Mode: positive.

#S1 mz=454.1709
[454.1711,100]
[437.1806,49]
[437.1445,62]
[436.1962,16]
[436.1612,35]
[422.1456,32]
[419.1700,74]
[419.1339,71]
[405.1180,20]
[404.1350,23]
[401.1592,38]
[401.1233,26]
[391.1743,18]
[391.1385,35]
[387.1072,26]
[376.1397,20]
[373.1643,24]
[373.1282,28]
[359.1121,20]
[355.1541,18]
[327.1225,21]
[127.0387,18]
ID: Ion formula C21H28NO10+; adduct and structure open. Observed at 291 s.

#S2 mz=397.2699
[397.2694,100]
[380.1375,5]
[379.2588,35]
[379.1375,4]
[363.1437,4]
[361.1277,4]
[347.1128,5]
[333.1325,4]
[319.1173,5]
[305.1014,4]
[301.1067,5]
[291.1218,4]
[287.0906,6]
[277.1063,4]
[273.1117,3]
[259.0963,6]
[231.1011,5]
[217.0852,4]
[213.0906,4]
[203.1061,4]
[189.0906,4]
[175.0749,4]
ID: Losses from the precursor: H2O to 379.2588. Candidate ion formulas, none certain: C21H37N2O5+ (score 0.76, explains 35%). If right, neutral C21H36N2O5, [M+H]+. If C21H37N2O5+: main product ions: 379.2588 C21H35N2O4+, 217.0852 C13H13O3+, 213.0906 C14H13O2+, 203.1061 C13H15O2+, 189.0906 C12H13O2+, 175.0749 C11H11O2+. Observed at 303 s.

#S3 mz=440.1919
[440.1899,65] <precursor>
[423.1645,84] <C21H27O9+ loss of NH3>
[423.1286,33]
[422.1823,26]
[422.1469,20]
[408.1647,21] <C20H26NO8+ loss of CH4O>
[408.1299,30]
[405.1901,37]
[405.1543,100] <C21H25O8+ loss of H2O + NH3>
[405.1184,28]
[391.1386,30] <C20H23O8+ loss of CH7NO>
[387.1438,39] <C21H23O7+ loss of 2 H2O + NH3>
[377.1592,35] <C20H25O7+ loss of CH5NO2>
[377.1231,18] <C19H21O8+ loss of C2H9NO>
[373.1280,27] <C20H21O7+ loss of CH9NO2>
[363.1434,18] <C19H23O7+ loss of C2H7NO2>
[362.1255,18]
[359.1488,38] <C20H23O6+ loss of CH7NO3>
[345.1331,28] <C19H21O6+ loss of C2H9NO3>
[327.1225,20] <C19H19O5+ loss of C2H11NO4>
[317.1381,18] <C18H21O5+ loss of C3H9NO4>
[299.1275,19] <C18H19O4+ loss of C3H11NO5>
ID: Best ion formula, uncertain: C21H30NO9+. Another ion of the same compound would help confirm this. Estimated probability 0.81. Observed at 319 s.

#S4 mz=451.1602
[451.1599,100] <precursor>
[433.1877,28]
[433.1519,26]
[419.1789,15]
[419.1389,19]
[415.1750,16]
[405.1550,18]
[401.1232,19] <C21H21O8+ loss of CH6O2>
[391.1396,18]
[387.1443,14] <C21H23O7+ loss of CH2O2 + H2O>
[373.1285,22] <C20H21O7+ loss of C2H6O3>
[359.1498,14]
[359.1124,13] <C19H19O7+ loss of C3H8O3>
[355.1176,18] <C20H19O6+ loss of C2H8O4>
[345.1336,13] <C19H21O6+ loss of C3H6O4>
[341.1026,14]
[327.1224,18] <C19H19O5+ loss of C3H8O5>
[313.1065,17] <C18H17O5+ loss of C4H10O5>
[299.1276,15] <C18H19O4+ loss of C4H8O6>
[295.1329,12] <C19H19O3+ loss of C3H8O7>
[285.1118,17] <C17H17O4+ loss of C5H10O6>
[215.1064,12] <C14H15O2+>
ID: Ion formula C22H27O10+; adduct and structure open. Estimated probability 1.00. Observed at 319 s.

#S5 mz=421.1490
[421.1478,100] <precursor>
[403.1765,15]
[403.1397,13]
[389.1653,9]
[389.1252,13]
[375.1438,12] <C20H23O7+ loss of CH2O2>
[371.1501,7]
[371.1132,8]
[361.1283,12] <C19H21O7+ loss of C2H4O2>
[343.1539,13] <C20H23O5+ loss of CH2O4>
[343.1174,14] <C19H19O6+ loss of C2H6O3>
[329.1381,8] <C19H21O5+ loss of C2H4O4>
[315.1224,12] <C18H19O5+ loss of C3H6O4>
[311.1278,8] <C19H19O4+ loss of C2H6O5>
[301.1068,8] <C17H17O5+ loss of C4H8O4>
[297.1118,10] <C18H17O4+ loss of C3H8O5>
[283.1326,8] <C18H19O3+ loss of C3H6O6>
[283.0963,8] <C17H15O4+ loss of C4H10O5>
[269.1170,9] <C17H17O3+ loss of C4H8O6>
[255.1013,8] <C16H15O3+ loss of C5H10O6>
[241.1221,8] <C16H17O2+ loss of C5H8O7>
[161.1281,8]
ID: Ion formula C21H25O9+; adduct and structure open. Estimated probability 1.00. Observed at 321 s.

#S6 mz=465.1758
[465.1756,100] <precursor>
[447.2033,15]
[447.1672,32]
[447.1280,17]
[433.1556,27]
[429.1906,13]
[429.1547,12] <C23H25O8+ loss of 2 H2O>
[419.1724,15]
[415.1389,16] <C22H23O8+ loss of CH6O2>
[405.1552,15]
[401.1603,14]
[387.1437,24] <C21H23O7+ loss of C2H6O3>
[373.1284,11] <C20H21O7+ loss of C3H8O3>
[369.1329,16] <C21H21O6+ loss of C2H8O4>
[359.1496,12]
[341.1381,18] <C20H21O5+ loss of C3H8O5>
[327.1228,14] <C19H19O5+ loss of C4H10O5>
[323.1277,14] <C20H19O4+ loss of C3H10O6>
[309.1119,13]
[299.1273,11] <C18H19O4+ loss of C5H10O6>
[285.1118,13] <C17H17O4+ loss of C6H12O6>
[281.1169,13] <C18H17O3+ loss of C5H12O7>
ID: Best ion formula, uncertain: C23H29O10+. Estimated probability 0.85. Observed at 337 s.

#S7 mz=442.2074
[442.2017,20] <precursor>
[425.1797,39] <C21H29O9+ loss of NH3>
[425.1431,39]
[410.2268,100]
[407.1689,60] <C21H27O8+ loss of H2O + NH3>
[407.1325,45]
[393.1533,30] <C20H25O8+ loss of CH7NO>
[393.1171,30]
[389.1586,34] <C21H25O7+ loss of 2 H2O + NH3>
[379.1741,22] <C20H27O7+ loss of CH5NO2>
[379.1381,23] <C19H23O8+ loss of C2H9NO>
[375.1429,30] <C20H23O7+ loss of CH9NO2>
[375.1067,23]
[365.1224,17] <C18H21O8+ loss of C3H11NO>
[361.1635,25] <C20H25O6+ loss of CH7NO3>
[361.1275,18] <C19H21O7+ loss of C2H11NO2>
[357.1324,17] <C20H21O6+ loss of CH11NO3>
[347.1482,23] <C19H23O6+ loss of C2H9NO3>
[347.1116,24] <C18H19O7+ loss of C3H13NO2>
[329.1375,21] <C19H21O5+ loss of C2H11NO4>
[301.1065,15]
[287.1273,18]
ID: Ion C21H32NO9+, likely [M+NH4]+ of C21H28O9; structure open. Estimated probability 0.97. Observed at 345 s.

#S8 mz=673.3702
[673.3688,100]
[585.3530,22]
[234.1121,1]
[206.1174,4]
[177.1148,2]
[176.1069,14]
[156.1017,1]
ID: Candidate ion formulas, none certain: C36H53N2O10+ (score 0.42, explains 96%). Observed at 353 s.

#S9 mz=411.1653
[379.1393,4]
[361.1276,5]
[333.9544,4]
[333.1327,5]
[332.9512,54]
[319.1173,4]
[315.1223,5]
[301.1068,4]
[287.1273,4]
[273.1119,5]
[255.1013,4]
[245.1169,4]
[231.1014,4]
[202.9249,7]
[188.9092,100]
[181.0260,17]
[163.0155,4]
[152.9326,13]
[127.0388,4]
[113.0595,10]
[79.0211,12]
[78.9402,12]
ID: Ion C20H27O9+, likely [M+H]+ of C20H26O9; structure open. Some main peaks are unassigned, so the spectrum may be mixed. Observed at 353 s.

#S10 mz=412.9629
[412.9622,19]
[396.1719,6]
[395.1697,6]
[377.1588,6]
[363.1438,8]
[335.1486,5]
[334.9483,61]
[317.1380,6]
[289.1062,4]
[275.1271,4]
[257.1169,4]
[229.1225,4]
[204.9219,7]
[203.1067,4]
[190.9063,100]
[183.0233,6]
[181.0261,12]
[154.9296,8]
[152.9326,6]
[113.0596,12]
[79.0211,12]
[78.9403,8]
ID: Likely inorganic or metal-containing ion. A better scan would help confirm this. Estimated probability 0.78. Observed at 354 s.

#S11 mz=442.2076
[425.1792,24] <C21H29O9+ loss of NH3>
[425.1430,18]
[410.2269,100]
[407.2045,8]
[407.1691,37] <C21H27O8+ loss of H2O + NH3>
[407.1329,22]
[393.1533,18] <C20H25O8+ loss of CH7NO>
[393.1174,16]
[389.1582,15] <C21H25O7+ loss of 2 H2O + NH3>
[379.1741,14] <C20H27O7+ loss of CH5NO2>
[379.1379,10] <C19H23O8+ loss of C2H9NO>
[375.1430,19] <C20H23O7+ loss of CH9NO2>
[375.1070,8]
[365.1585,11] <C19H25O7+ loss of C2H7NO2>
[365.1225,10] <C18H21O8+ loss of C3H11NO>
[361.1639,14] <C20H25O6+ loss of CH7NO3>
[361.1276,8] <C19H21O7+ loss of C2H11NO2>
[357.1322,8] <C20H21O6+ loss of CH11NO3>
[347.1481,16] <C19H23O6+ loss of C2H9NO3>
[347.1117,13] <C18H19O7+ loss of C3H13NO2>
[329.1378,12] <C19H21O5+ loss of C2H11NO4>
[287.1273,9]
ID: Ion C21H32NO9+, likely [M+NH4]+ of C21H28O9; structure open. Estimated probability 0.94. Observed at 369 s.

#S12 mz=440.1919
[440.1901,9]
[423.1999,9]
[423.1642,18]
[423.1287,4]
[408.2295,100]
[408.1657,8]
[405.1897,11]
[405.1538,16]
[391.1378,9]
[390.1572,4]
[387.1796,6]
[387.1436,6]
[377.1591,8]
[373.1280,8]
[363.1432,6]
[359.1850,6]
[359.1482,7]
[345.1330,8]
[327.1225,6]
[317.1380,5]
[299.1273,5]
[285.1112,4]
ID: Ion C21H30NO9+, likely [M+NH4]+ of C21H26O9; structure open. Some main peaks are unassigned, so the spectrum may be mixed. Observed at 370 s.

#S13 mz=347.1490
[347.1469,100] <precursor>
[329.1365,40]
[315.1211,23]
[301.1417,33]
[287.1263,40] <C17H19O4+ loss of C2H4O2>
[287.0897,18]
[283.1314,15]
[273.1107,20] <C16H17O4+ loss of C3H6O2>
[269.1159,29] <C17H17O3+ loss of C2H6O3>
[259.1316,15] <C16H19O3+ loss of C3H4O3>
[259.0952,15] <C15H15O4+ loss of C4H8O2>
[255.1366,16] <C17H19O2+ loss of C2H4O4>
[255.1002,20] <C16H15O3+ loss of C3H8O3>
[245.1160,18] <C15H17O3+ loss of C4H6O3>
[241.1211,30] <C16H17O2+ loss of C3H6O4>
[241.0847,17] <C15H13O3+ loss of C4H10O3>
[227.1054,31] <C15H15O2+ loss of C4H8O4>
[215.1056,14] <C14H15O2+ loss of C5H8O4>
[213.1264,16] <C15H17O+ loss of C4H6O5>
[213.0899,22] <C14H13O2+ loss of C5H10O4>
[199.1107,21] <C14H15O+ loss of C5H8O5>
[185.0952,17] <C13H13O+ loss of C6H10O5>
ID: Ion C19H23O6+, likely [M+H]+ of C19H22O6; structure open. Estimated probability 0.86. Observed at 371 s.

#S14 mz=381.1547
[381.1538,100] <precursor>
[363.1436,45] <C19H23O7+ loss of H2O>
[349.1287,47] <C18H21O7+ loss of CH4O>
[331.1177,36] <C18H19O6+ loss of CH6O2>
[321.1329,46] <C17H21O6+ loss of C2H4O2>
[317.1386,27] <C18H21O5+ loss of CH2O2 + H2O>
[303.1226,82] <C17H19O5+ loss of C2H6O3>
[289.1069,34] <C16H17O5+ loss of C3H8O3>
[285.1122,33] <C17H17O4+ loss of C2H8O4>
[275.1276,43] <C16H19O4+ loss of C3H6O4>
[275.0911,30] <C15H15O5+ loss of C4H10O3>
[271.0963,30] <C16H15O4+ loss of C3H10O4>
[261.1120,44] <C15H17O4+ loss of C4H8O4>
[257.1172,37] <C16H17O3+ loss of C3H8O5>
[247.0964,29] <C14H15O4+ loss of C5H10O4>
[243.1015,61] <C15H15O3+ loss of C4H10O5>
[229.1220,36] <C15H17O2+ loss of C4H8O6>
[229.0859,39] <C14H13O3+ loss of C5H12O5>
[215.1066,45] <C14H15O2+ loss of C5H10O6>
[205.1222,26] <C13H17O2+ loss of C6H8O6>
[201.0909,37] <C13H13O2+ loss of C6H12O6>
[173.0959,30] <C12H13O+>
ID: Ion C19H25O8+, likely [M+H]+ of C19H24O8; structure open. Estimated probability 0.88. Observed at 373 s.

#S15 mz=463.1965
[463.1959,100] <precursor>
[445.2240,11]
[445.1870,25]
[445.1493,12]
[431.1742,12]
[431.1355,12]
[427.1762,15]
[417.1907,12] <C23H29O7+ loss of CH2O2>
[413.1591,15] <C23H25O7+ loss of CH6O2>
[403.1759,10]
[403.1388,14] <C21H23O8+ loss of C3H8O>
[399.1802,10] <C23H27O6+ loss of CH2O2 + H2O>
[385.1646,15] <C22H25O6+ loss of C2H6O3>
[385.1281,17] <C21H21O7+ loss of C3H10O2>
[371.1491,10] <C21H23O6+ loss of C3H8O3>
[371.1127,11]
[367.1539,10] <C22H23O5+ loss of C2H8O4>
[357.1702,10]
[353.1377,10] <C21H21O5+ loss of C3H10O4>
[343.1536,10] <C20H23O5+ loss of C4H8O4>
[325.1436,12] <C20H21O4+ loss of C4H10O5>
[311.1277,10] <C19H19O4+ loss of C5H12O5>
ID: Ion C24H31O9+, likely [M+H]+ of C24H30O9; structure open. Estimated probability 0.84. Observed at 377 s.

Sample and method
MS platform: Orbitrap Fusion Lumos
Preparation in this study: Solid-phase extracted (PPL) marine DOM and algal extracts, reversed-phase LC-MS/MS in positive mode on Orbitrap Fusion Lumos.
Sample: method: positive mode, MS2, Orbitrap Fusion Lumos; material: marine dissolved organic matter
Dataset: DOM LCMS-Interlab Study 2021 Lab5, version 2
